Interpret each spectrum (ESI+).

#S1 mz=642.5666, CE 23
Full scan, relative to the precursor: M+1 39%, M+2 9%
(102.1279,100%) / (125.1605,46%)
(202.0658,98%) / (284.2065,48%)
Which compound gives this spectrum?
Tentative composition C38H76NO6+. Elutes at 6.1 min.

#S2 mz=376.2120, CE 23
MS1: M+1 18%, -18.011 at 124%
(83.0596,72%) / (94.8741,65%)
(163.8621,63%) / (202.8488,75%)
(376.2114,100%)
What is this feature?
Tentative composition C21H30NO5+. This ion alone may not settle the call. Some main peaks are unassigned, so the spectrum may be mixed. Elutes at 6.1 min.

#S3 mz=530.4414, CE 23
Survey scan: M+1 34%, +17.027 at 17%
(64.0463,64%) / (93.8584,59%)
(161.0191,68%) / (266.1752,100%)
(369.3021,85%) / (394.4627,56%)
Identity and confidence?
Tentative composition C30H60NO6+. A better scan would help confirm this. Elutes at 6.1 min.

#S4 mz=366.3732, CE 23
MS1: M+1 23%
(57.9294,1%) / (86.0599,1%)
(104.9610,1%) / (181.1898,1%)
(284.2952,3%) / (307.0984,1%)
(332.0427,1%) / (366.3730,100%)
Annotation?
Tentative composition C24H48NO+. Elutes at 6.1 min.

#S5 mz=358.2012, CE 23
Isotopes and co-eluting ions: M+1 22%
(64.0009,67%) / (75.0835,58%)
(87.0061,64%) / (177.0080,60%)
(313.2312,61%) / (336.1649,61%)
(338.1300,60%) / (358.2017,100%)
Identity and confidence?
Ion formula C21H28NO4+; adduct and structure open. A better scan would help confirm this. Elutes at 6.1 min.

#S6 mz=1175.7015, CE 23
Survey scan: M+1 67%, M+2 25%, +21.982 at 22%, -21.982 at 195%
(134.9375,3%) / (199.1278,3%)
(202.0889,6%) / (229.7500,3%)
(264.2685,10%) [C18H34N+] / (266.8266,3%)
(346.2868,3%) / (420.1513,3%)
(520.5096,17%) / (696.0084,3%)
(884.6080,12%) / (885.6105,52%)
(886.6128,100%) / (887.6155,95%) [C45H88N2NaO13+]
(887.7264,6%) / (1134.7169,4%)
(1160.7095,4%)
Which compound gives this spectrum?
Tentatively GM3 d18:1/16:0, CCCCCCCCCCCCCC=CC(O)C(COC1OC(CO)C(OC2OC(CO)C(O)C(OC3(C(=O)O)CC(O)C(NC(C)=O)C(C(O)C(O)CO)O3)C2O)C(O)C1O)NC(=O)CCCCCCCCCCCCCCC or a related isomer (C57H104N2O21, [M+Na]+). Class: Sphingolipids. This ion alone may not settle the call. Elutes at 6.0 min.

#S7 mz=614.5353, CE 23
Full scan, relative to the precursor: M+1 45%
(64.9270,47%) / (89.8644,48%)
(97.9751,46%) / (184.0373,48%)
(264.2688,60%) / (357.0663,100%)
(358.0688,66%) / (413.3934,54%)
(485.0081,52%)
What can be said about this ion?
Ion formula C36H72NO6+; adduct and structure open. A better scan would help confirm this. Some main peaks are unassigned, so the spectrum may be mixed. Elutes at 6.0 min.

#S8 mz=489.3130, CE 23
(57.9409,4%) / (64.9104,3%)
(103.0910,3%) / (113.1061,3%)
(138.9600,3%) / (301.7649,3%)
(301.8203,3%) / (302.7486,3%)
(321.1244,4%) [C17H22O4P+] / (377.1877,90%) [C21H30O4P+]
(418.9915,4%) / (433.2498,100%) [C25H38O4P+ (loss of C4H8)]
(489.3124,32%) [precursor]
What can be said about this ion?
C29H46O4P+; most likely C29H45O4P as [M+H]+. No structure assigned. The spectrum may be mixed. Elutes at 6.0 min.
Structure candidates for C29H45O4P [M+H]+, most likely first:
- bis(2,4-ditert-butylphenyl) methyl phosphate, COP(=O)(Oc1ccc(C(C)(C)C)cc1C(C)(C)C)Oc1ccc(C(C)(C)C)cc1C(C)(C)C: 0.28
- something else: 0.72

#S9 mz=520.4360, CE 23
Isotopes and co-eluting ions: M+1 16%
(76.9323,14%) / (90.9765,18%)
(264.2682,100%) [C18H34N+] / (416.0363,21%)
(455.9826,16%) / (520.4344,30%) [precursor]
Best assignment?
Tentative composition C32H58NO4+. A better scan would help confirm this. Elutes at 6.0 min.
Structure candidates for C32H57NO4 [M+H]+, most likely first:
- CCCCCCCCCCCCCCC(O)C(O)C(CO)NC(=O)CCCCCCCc1ccccc1 (in silico): 0.12
- something else: 0.88

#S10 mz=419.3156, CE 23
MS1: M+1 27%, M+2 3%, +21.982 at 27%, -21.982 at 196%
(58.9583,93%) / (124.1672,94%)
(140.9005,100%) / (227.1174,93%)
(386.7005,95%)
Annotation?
Ion formula C26H43O4+; adduct and structure open. A better scan would help confirm this. Some main peaks are unassigned, so the spectrum may be mixed. Elutes at 6.1 min.

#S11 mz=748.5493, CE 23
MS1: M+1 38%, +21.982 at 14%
(184.0732,100%) [C5H15NO4P+] / (730.5378,9%) [C40H77NO8P+ (loss of H2O)]
(748.5481,29%) [precursor]
Annotation?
Tentatively the lipid PS O-34:1 (C40H78NO9P, [M+H]+). Elutes at 6.0 min.

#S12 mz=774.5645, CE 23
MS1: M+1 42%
(184.0733,100%) [C5H15NO4P+] / (756.5525,7%) [C42H79NO8P+ (loss of H2O)]
(774.5651,40%) [precursor]
Annotation?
Likely the lipid PC 34:2;O (C42H80NO9P, [M+H]+). Elutes at 6.1 min.

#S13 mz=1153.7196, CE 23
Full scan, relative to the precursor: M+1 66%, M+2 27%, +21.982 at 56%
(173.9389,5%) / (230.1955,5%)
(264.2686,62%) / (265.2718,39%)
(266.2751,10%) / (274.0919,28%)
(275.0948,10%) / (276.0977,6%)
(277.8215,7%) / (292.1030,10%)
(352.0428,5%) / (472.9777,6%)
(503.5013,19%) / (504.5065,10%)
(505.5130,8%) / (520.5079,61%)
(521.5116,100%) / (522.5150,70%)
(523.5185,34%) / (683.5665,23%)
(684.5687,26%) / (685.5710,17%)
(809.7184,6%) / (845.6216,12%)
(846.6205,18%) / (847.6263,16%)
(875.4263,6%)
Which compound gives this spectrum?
Ion formula C57H105N2O21+; adduct and structure open. Some main peaks are unassigned, so the spectrum may be mixed. Elutes at 6.0 min.

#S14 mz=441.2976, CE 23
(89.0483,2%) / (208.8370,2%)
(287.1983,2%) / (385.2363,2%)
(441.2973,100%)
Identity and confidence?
Tentative composition C26H42NaO4+. The spectrum may be mixed. Elutes at 6.1 min.

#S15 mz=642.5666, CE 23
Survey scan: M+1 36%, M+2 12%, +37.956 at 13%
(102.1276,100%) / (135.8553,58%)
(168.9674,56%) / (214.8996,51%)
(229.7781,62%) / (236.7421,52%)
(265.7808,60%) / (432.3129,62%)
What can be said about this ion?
Tentative composition C38H76NO6+. A better scan would help confirm this. Some main peaks are unassigned, so the spectrum may be mixed. Elutes at 6.0 min.

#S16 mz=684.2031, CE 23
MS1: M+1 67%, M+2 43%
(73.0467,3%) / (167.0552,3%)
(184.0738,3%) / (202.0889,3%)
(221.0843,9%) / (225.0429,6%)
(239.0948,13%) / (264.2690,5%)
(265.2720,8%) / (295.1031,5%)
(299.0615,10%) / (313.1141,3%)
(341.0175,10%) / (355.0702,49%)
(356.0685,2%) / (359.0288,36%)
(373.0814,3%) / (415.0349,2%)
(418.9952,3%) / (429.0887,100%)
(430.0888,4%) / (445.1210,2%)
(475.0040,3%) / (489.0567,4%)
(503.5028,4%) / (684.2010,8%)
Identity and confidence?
Likely siloxane background ion. Elutes at 6.0 min.

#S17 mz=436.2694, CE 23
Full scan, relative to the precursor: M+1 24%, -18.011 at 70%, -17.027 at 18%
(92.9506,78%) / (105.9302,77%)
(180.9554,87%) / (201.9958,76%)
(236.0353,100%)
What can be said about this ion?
Tentative composition C24H38NO6+. Some main peaks are unassigned, so the spectrum may be mixed. Elutes at 6.1 min.

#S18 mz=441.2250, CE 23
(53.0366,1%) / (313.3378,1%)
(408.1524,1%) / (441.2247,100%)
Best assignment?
Tentative composition C24H34NaO6+. A better scan would help confirm this. The spectrum may be mixed. Elutes at 6.1 min.

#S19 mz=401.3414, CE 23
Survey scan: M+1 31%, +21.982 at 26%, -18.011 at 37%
(112.8721,5%) / (194.9736,4%)
(200.2042,5%) / (239.1820,4%)
(328.0292,4%) / (329.2834,5%) [C23H37O+ (loss of C4H8O)]
(354.3720,5%) / (369.2480,5%)
(383.3310,50%) [C27H43O+ (loss of H2O)] / (384.3335,5%)
(401.3414,100%) [precursor]
Annotation?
Tentative composition C27H45O2+. Elutes at 6.0 min.
Structure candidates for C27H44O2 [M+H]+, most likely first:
- CC(C)CCCC(C)C1CCC2C3=C(CCC21C)C1(C)CCC(O)CC1CC3=O: 0.20
- cholesta-5,7-dien-3beta,4beta-diol, CC(C)CCCC(C)C1CCC2C3=CC=C4C(O)C(O)CCC4(C)C3CCC21C: 0.11
- CC(C)CCCC(C)C1CCC2=C3C(=O)CC4CC(O)CCC4(C)C3CCC21C: 0.08
- CC(C)CCCC(C)C1CCC2C3=C(C(=O)CC21C)C1(C)CCC(O)CC1CC3: 0.08
- Colestolone, CC(C)CCCC(C)C1CC(=O)C2=C3CCC4CC(O)CCC4(C)C3CCC21C: 0.07
- something else: 0.46

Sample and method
Organism or sample type: Homo sapiens
Acquired on: Thermo Orbitrap Exploris 240
Study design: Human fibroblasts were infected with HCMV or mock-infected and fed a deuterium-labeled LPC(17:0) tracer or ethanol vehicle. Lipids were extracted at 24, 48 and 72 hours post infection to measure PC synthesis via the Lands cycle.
Sample: material: cultured fibroblast cells; strain: HFF-hTERT fibroblasts; treatment: HCMV infection (TB40/E-GFP); time: 48 hours post infection
Title: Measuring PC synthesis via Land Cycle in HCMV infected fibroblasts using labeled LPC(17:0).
